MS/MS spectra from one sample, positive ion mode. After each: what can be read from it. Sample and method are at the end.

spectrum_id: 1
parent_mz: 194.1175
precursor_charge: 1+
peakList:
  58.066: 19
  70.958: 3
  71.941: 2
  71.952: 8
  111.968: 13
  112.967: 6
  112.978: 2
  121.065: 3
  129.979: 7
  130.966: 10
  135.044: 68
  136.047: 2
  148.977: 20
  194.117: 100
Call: [M]+ of C11H16NO2; best candidate, uncertain: (4-carboxyphenyl)methyl-trimethylazanium, C[N+](C)(C)Cc1ccc(C(=O)O)cc1. Retention time: 2.9 min.
Assigned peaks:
- 58.066 = C3H8N+
- 135.044 = C8H7O2+ (loss of C3H9N)
- 194.117 = C11H16NO2+ precursor
Candidates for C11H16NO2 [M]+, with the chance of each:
- (4-carboxyphenyl)methyl-trimethylazanium, C[N+](C)(C)Cc1ccc(C(=O)O)cc1 0.52
- not listed 0.48

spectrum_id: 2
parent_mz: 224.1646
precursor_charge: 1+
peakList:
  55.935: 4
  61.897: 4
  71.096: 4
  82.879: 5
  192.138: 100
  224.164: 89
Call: Ion formula probably C13H22NO2+. Retention time: 3.0 min.
Assigned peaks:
- 192.138 = C12H18NO+ (loss of CH4O)
- 224.164 = C13H22NO2+ precursor
Candidates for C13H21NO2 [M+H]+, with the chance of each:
- methyl 1-piperidin-3-ylbicyclo[2.1.1]hexane-5-carboxylate, COC(=O)C1C2CCC1(C1CCCNC1)C2 0.06
- 4-(6-methoxyhexylamino)phenol, COCCCCCCNc1ccc(O)cc1 0.04
- not listed 0.90

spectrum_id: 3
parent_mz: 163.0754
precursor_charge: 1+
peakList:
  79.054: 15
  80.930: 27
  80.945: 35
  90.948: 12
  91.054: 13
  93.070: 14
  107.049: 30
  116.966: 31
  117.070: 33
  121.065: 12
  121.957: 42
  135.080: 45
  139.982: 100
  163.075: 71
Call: The ion is C10H11O2+. A better scan would help confirm this. Retention time: 2.9 min.

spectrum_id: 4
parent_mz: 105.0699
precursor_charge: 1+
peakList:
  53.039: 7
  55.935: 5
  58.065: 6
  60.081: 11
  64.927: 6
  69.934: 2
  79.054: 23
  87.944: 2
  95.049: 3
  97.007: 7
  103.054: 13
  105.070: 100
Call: The ion is C8H9+. Retention time: 2.9 min.

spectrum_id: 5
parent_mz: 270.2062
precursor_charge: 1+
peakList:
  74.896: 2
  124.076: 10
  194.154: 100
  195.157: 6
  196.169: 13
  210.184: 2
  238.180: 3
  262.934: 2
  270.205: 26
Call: Ion formula probably C15H28NO3+. Retention time: 3.0 min.
Assigned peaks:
- 124.076 = C7H10NO+
- 194.154 = C12H20NO+ (loss of C3H8O2)
- 196.169 = C12H22NO+ (loss of C3H6O2)
- 270.205 = C15H28NO3+ precursor

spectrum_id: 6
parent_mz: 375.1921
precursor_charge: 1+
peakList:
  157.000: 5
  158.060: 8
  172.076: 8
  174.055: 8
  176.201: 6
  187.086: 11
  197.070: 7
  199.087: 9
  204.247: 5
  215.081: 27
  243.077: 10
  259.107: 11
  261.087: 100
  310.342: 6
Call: Formula candidates: C20H27N2O5+ 0.15. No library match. Retention time: 3.1 min.

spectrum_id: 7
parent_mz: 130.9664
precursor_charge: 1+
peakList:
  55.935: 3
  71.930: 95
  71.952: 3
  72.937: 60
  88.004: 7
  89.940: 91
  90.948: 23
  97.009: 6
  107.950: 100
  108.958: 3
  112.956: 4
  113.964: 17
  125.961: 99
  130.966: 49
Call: Reads as inorganic or metal-containing ion. Retention time: 2.6 min.

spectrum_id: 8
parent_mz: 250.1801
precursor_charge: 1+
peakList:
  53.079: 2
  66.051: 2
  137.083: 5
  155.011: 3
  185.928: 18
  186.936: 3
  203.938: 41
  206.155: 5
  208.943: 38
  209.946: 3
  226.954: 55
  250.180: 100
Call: Reads as inorganic or metal-containing ion. Retention time: 3.1 min.

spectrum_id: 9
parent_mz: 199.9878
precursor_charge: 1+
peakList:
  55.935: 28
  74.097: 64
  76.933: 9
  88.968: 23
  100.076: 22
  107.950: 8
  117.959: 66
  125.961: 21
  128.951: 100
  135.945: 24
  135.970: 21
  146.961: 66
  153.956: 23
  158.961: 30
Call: Reads as inorganic or metal-containing ion. Retention time: 2.7 min.

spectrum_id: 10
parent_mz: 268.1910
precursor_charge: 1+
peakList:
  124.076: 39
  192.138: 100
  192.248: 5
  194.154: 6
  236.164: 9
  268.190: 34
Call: Ion C15H26NO3+, likely [M+H]+ of C15H25NO3; structure open. Retention time: 2.6 min.
Assigned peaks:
- 124.076 = C7H10NO+
- 192.138 = C12H18NO+ (loss of C3H8O2)
- 194.154 = C12H20NO+ (loss of C3H6O2)
- 236.164 = C14H22NO2+ (loss of CH4O)
- 268.190 = C15H26NO3+ precursor

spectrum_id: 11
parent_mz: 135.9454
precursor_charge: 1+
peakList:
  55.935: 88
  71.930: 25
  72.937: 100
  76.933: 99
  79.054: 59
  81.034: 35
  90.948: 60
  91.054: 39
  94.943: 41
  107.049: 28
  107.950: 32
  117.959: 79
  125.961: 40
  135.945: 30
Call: Reads as inorganic or metal-containing ion. Retention time: 2.9 min.

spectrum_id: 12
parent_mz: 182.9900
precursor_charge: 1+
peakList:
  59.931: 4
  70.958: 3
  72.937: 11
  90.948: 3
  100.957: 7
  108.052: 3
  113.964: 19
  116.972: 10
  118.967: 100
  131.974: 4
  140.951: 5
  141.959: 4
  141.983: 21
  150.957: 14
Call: Reads as inorganic or metal-containing ion. Retention time: 2.7 min.

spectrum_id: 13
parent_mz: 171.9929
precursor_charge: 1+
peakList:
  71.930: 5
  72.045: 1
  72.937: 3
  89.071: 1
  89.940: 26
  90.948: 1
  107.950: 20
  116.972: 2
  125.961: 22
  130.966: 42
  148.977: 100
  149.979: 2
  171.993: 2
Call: Reads as inorganic or metal-containing ion. Retention time: 2.7 min.

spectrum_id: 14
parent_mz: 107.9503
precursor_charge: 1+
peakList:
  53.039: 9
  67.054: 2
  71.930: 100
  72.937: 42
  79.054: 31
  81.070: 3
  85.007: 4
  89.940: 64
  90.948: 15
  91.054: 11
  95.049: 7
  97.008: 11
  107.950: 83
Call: Reads as inorganic or metal-containing ion. Retention time: 2.7 min.

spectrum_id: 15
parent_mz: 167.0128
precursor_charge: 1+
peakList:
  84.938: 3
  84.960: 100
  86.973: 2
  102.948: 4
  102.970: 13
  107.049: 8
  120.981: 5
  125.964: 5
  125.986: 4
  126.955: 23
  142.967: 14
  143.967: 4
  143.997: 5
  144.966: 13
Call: Reads as inorganic or metal-containing ion. Retention time: 2.9 min.

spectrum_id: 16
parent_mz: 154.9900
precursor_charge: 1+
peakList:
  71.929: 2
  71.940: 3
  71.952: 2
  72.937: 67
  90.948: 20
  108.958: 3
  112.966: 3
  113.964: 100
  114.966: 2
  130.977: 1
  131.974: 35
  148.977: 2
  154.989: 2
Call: Reads as inorganic or metal-containing ion. Retention time: 2.7 min.

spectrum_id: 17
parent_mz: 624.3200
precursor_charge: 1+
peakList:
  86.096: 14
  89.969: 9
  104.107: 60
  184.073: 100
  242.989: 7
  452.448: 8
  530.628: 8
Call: By mass alone: 104.107 C5H14NO+, 86.096 C5H12N+. Possible markers: 104.107 (choline). No confident formula. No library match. Retention time: 3.2 min.

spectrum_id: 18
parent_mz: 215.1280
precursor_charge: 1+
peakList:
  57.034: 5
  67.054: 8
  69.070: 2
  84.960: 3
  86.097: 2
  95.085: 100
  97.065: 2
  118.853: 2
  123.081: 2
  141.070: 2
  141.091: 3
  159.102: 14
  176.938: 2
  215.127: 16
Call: Ion C11H19O4+, likely [M+H]+ of C11H18O4; structure open. Retention time: 2.7 min.
Assigned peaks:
- 57.034 = C3H5O+
- 67.054 = C5H7+
- 95.085 = C7H11+
- 159.102 = C8H15O3+ (loss of C3H4O)
- 215.127 = C11H19O4+ precursor

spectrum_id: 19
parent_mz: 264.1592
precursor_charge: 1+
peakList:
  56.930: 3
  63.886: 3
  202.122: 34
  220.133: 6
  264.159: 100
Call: Ion C15H22NO3+, likely [M+H]+ of C15H21NO3; structure open. Retention time: 2.6 min.
Assigned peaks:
- 202.122 = C13H16NO+ (loss of C2H6O2)
- 220.133 = C13H18NO2+ (loss of C2H4O)
- 264.159 = C15H22NO3+ precursor
Candidates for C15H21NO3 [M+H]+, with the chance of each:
- CC12C3CCC4(OCCO4)C1C=CCCC2C(=O)N3 0.17
- not listed 0.83

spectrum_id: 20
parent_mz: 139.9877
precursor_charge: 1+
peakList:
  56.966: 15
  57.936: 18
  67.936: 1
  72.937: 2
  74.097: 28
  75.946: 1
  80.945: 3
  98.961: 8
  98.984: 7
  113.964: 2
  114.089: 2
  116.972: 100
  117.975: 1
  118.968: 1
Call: Reads as inorganic or metal-containing ion. Retention time: 2.8 min.

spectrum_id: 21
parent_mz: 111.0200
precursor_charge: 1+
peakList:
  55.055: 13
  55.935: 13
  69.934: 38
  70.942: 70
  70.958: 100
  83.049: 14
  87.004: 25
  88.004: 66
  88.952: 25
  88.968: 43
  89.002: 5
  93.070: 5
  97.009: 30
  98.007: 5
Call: Reads as inorganic or metal-containing ion. A better scan would help confirm this. Retention time: 2.6 min.

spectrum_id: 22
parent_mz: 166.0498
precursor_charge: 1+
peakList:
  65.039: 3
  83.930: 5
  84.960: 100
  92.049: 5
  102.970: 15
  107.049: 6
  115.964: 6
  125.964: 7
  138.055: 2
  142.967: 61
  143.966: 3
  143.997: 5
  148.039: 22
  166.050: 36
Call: Reads as calcium adduct ion (CaC2H12N3O3+). Retention time: 2.6 min.

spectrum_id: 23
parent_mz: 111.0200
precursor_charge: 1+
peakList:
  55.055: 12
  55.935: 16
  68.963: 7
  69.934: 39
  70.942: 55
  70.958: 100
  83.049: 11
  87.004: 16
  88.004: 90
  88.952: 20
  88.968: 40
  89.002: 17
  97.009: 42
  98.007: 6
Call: Reads as inorganic or metal-containing ion. A better scan would help confirm this. Retention time: 3.1 min.

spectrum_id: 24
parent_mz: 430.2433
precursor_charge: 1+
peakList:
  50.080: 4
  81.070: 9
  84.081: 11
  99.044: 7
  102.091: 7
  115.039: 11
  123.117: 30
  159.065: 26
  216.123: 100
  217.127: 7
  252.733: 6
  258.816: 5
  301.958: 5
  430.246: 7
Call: Likely COC(=O)CCC(=O)OCCN1C(C)(C)CC(OC(=O)CCC(=O)OC)CC1(C)C (C21H35NO8, [M+H]+). Likely class: Carboxylic acids and derivatives. Retention time: 3.1 min.
Assigned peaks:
- 81.070 = C6H9+
- 84.081 = C5H10N+ tetrahydropyridinium (piperidine type)
- 99.044 = C5H7O2+
- 102.091 = C5H12NO+
- 115.039 = C5H7O3+ (piece *C(=O)CCC(=O)OC)
- 123.117 = C9H15+
- 159.065 = C7H11O4+ (piece *CCOC(=O)CCC(=O)OC)
- 216.123 = C10H18NO4+
- 430.246 = C21H36NO8+ precursor
Candidates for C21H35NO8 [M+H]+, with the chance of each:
- COC(=O)CCC(=O)OCCN1C(C)(C)CC(OC(=O)CCC(=O)OC)CC1(C)C 0.77
- not listed 0.23

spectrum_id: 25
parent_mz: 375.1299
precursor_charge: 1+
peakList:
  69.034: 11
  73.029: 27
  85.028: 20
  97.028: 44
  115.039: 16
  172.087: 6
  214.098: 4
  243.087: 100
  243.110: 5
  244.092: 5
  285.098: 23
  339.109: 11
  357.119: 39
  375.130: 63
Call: Ion C17H19N4O6+, likely [M+H]+ of C17H18N4O6; structure open. Likely class: Pteridines and derivatives. Retention time: 2.6 min.
Assigned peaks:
- 69.034 = C4H5O+
- 73.029 = C3H5O2+
- 85.028 = C4H5O2+
- 97.028 = C5H5O2+
- 115.039 = C5H7O3+
- 172.087 = C10H10N3+
- 214.098 = C12H12N3O+
- 243.087 = C12H11N4O2+
- 285.098 = C14H13N4O3+ (loss of C3H6O3)
- 339.109 = C17H15N4O4+ (loss of 2 H2O)
- 357.119 = C17H17N4O5+ (loss of H2O)
- 375.130 = C17H19N4O6+ precursor
Candidates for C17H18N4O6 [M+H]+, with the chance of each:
- Vitamin B2 aldehyde, Cc1cc2nc3c(=O)[nH]c(=O)nc-3n(CC(O)C(O)C(O)C=O)c2cc1C 0.30
- Cc1cc2nc3c(=O)[nH]c(=O)nc-3n(CC3OC(O)C(O)C3O)c2cc1C 0.14
- not listed 0.56

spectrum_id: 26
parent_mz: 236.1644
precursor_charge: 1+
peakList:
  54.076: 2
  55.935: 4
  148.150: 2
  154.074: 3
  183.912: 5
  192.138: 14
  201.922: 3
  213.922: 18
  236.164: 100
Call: Ion formula probably C14H22NO2+. A better scan would help confirm this. Retention time: 2.8 min.

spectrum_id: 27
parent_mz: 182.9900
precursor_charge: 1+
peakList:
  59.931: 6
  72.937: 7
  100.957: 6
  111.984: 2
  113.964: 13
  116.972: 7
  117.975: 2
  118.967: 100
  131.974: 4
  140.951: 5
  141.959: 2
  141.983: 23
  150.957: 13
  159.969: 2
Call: Reads as inorganic or metal-containing ion. Retention time: 3.2 min.

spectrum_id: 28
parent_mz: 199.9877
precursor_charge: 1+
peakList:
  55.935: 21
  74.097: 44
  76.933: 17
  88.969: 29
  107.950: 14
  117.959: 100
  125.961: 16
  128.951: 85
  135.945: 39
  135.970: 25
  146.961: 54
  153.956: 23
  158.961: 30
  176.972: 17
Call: Reads as inorganic or metal-containing ion. Retention time: 3.2 min.

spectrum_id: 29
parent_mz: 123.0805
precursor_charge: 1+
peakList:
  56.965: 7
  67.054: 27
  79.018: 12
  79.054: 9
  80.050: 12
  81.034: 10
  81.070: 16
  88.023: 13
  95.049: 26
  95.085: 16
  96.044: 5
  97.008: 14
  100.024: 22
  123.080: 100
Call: Ion C8H11O+, likely [M+H]+ of C8H10O; structure open. Retention time: 2.7 min.
Assigned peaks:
- 67.054 = C5H7+ (loss of C3H4O)
- 79.018 = C5H3O+ (loss of C3H8)
- 79.054 = C6H7+ (loss of C2H4O)
- 81.034 = C5H5O+ (loss of C3H6)
- 81.070 = C6H9+ (loss of C2H2O)
- 95.049 = C6H7O+ (loss of C2H4)
- 95.085 = C7H11+ (loss of CO)
- 123.080 = C8H11O+ precursor
Candidates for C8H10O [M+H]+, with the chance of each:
- 4-Ethylphenol, CCc1ccc(O)cc1 0.06
- 1-Phenylethanol, CC(O)c1ccccc1 0.04
- 2-Ethylphenol, CCc1ccccc1O 0.04
- 2-Methylbenzyl alcohol, Cc1ccccc1CO 0.03
- not listed 0.83

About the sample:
Sample origin: Mus musculus
MS platform: Q Exactive
Sex: female
Material: kidney
Extract: methanol-water (1:1)
Method: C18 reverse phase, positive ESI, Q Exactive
Study: ABX 3D Mouse Plates 17-21
Accession: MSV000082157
